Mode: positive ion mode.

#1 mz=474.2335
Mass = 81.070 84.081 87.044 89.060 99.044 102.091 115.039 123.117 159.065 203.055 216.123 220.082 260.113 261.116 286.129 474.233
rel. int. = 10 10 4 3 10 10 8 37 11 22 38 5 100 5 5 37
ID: Tentative composition C22H36NO10+. RT = 122 s

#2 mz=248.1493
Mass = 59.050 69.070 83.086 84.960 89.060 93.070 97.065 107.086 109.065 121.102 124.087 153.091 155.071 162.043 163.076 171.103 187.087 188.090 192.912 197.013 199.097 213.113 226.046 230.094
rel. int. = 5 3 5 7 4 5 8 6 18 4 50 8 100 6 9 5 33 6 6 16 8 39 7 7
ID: Tentative composition C11H22NO5+. RT = 127 s

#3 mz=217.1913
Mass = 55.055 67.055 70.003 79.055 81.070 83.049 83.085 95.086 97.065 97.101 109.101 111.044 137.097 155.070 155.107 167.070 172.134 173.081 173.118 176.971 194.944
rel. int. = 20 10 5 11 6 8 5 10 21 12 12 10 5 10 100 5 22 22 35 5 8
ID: Losses from the precursor: C2H7N to 172.134. Low-mass fragments fit 172.134 C9H18NO2+, 109.101 C8H13+, 97.101 C7H13+, 95.086 C7H11+, 81.070 C6H9+, 67.055 C5H7+, 55.055 C4H7+. RT = 120 s

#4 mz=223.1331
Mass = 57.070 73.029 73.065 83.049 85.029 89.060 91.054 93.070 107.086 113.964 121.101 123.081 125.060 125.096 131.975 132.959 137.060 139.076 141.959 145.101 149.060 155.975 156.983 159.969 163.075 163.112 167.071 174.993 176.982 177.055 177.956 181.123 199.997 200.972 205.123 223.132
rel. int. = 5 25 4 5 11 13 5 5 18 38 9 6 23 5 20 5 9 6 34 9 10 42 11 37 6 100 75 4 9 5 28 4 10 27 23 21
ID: Ion C13H19O3+, likely [M+H]+ of C13H18O3; structure open. RT = 128 s

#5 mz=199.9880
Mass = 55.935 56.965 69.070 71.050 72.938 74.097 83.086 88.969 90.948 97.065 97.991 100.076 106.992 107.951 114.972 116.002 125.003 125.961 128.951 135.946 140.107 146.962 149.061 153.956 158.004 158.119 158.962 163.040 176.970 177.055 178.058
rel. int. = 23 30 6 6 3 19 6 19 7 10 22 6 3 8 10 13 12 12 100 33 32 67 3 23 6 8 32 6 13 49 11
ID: Reads as inorganic or metal-containing ion. RT = 129 s

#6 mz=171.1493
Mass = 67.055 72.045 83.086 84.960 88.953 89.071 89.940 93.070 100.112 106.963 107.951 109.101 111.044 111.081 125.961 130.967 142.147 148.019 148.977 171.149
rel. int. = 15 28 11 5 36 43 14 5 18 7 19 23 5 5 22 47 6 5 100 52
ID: Tentative composition C9H19N2O+. Some main peaks are unassigned, so the spectrum may be mixed. RT = 121 s

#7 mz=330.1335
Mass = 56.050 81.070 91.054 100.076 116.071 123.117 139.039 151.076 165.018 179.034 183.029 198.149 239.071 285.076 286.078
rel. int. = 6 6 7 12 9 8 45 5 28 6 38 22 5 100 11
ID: Ion C18H20NO5+, likely [M+H]+ of C18H19NO5; structure open. RT = 126 s

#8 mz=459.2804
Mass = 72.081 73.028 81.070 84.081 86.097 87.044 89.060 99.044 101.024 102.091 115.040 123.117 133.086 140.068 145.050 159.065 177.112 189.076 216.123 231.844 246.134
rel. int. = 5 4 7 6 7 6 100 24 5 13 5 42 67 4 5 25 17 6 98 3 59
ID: Likely decaethylene glycol, OCCOCCOCCOCCOCCOCCOCCOCCOCCOCCO (C20H42O11, [M+H]+). Likely class: Organooxygen compounds. RT = 119 s.
Chance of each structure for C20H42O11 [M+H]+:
75% decaethylene glycol, OCCOCCOCCOCCOCCOCCOCCOCCOCCOCCO
25% other

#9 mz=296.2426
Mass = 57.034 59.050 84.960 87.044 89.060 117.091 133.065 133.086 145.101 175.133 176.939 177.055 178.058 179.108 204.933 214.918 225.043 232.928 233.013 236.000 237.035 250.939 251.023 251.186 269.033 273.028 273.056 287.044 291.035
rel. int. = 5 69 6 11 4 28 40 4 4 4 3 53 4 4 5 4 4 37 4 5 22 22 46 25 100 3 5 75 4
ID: Tentative composition C14H34NO5+. A better scan would help confirm this. Some main peaks are unassigned, so the spectrum may be mixed. RT = 130 s

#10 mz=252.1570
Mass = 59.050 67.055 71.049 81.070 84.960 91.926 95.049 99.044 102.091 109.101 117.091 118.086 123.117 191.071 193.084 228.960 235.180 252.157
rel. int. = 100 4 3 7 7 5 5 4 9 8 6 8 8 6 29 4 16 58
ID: Tentative composition C12H23NNaO3+. Another ion of the same compound would help confirm this. RT = 125 s

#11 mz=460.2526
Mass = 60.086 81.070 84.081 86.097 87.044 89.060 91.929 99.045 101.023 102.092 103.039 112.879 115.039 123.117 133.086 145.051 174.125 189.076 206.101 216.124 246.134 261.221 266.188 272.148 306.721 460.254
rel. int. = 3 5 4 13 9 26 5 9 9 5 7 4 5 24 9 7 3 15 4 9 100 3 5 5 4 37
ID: Ion C22H38NO9+, likely [M+H]+ of C22H37NO9; structure open. A better scan would help confirm this. RT = 121 s.
Chance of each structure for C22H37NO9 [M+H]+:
15% COC(=O)CCC(=O)OC1CC(C)(C)N(CCOC(=O)CCC(=O)OCCO)C(C)(C)C1 (in silico)
85% other

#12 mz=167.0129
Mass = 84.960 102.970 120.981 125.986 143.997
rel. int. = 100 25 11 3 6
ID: Reads as inorganic or metal-containing ion. RT = 120 s

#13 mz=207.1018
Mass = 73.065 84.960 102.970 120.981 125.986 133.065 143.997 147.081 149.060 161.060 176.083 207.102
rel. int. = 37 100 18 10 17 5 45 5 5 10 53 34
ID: Tentative composition C12H15O3+. Some main peaks are unassigned, so the spectrum may be mixed. RT = 129 s

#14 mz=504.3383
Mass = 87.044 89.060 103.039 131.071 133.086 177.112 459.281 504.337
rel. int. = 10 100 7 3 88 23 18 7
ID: Tentatively CCOCCOCCOCCOCCOCCOCCOCCOCCOCCOCCO (C22H46O11, [M+NH4]+). Likely class: Organooxygen compounds. RT = 118 s.
Chance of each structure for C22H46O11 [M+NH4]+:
64% CCOCCOCCOCCOCCOCCOCCOCCOCCOCCOCCO
3% OCCOCCOCCOCCOCCCCOCCOCCOCCOCCOCCO
33% other

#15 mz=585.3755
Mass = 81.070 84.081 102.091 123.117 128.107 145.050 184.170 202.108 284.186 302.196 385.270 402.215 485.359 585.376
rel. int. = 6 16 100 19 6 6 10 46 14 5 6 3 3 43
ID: Tentative composition C30H53N2O9+. RT = 118 s.
Chance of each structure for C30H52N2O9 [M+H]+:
10% CC1(C)CC(OC(=O)CCC(=O)OC2CC(C)(C)N(CCOC(=O)CCC(=O)O)C(C)(C)C2)CC(C)(C)N1CCO (in silico)
90% other

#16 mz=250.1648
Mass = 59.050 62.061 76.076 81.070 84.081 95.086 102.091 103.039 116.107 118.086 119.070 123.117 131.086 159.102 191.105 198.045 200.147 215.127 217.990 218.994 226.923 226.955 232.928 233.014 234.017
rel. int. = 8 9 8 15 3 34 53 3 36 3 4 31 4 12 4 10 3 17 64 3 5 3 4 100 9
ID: Ion formula C11H24NO5+; adduct and structure open. A better scan would help confirm this. RT = 122 s

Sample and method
Source given for the study: environmental samples
Mass spectrometer: Q Exactive
Preparation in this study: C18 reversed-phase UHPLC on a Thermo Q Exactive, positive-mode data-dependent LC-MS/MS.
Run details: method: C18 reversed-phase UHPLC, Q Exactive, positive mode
Title: EMP 500 Metabolomics
